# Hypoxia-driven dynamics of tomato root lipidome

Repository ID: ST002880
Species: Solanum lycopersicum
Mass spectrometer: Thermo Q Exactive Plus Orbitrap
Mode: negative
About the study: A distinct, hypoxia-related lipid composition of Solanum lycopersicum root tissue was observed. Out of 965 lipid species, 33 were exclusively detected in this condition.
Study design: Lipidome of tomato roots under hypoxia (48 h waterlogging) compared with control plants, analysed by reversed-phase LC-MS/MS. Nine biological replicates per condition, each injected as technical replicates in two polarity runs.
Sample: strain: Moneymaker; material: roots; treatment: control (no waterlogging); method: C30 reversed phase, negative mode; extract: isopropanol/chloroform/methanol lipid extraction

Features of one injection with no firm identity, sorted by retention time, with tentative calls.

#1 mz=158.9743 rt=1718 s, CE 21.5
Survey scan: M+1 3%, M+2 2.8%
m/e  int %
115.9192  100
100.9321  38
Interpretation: Reads as inorganic or metal-containing ion. (p = 0.80)

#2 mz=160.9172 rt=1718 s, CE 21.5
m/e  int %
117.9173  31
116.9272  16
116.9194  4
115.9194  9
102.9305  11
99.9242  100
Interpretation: Reads as inorganic or metal-containing ion. (p = 0.80) The spectrum may be mixed.

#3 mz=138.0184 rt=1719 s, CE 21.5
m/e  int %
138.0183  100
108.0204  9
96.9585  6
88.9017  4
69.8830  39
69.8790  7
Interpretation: Reads as inorganic or metal-containing ion. (p = 0.80)
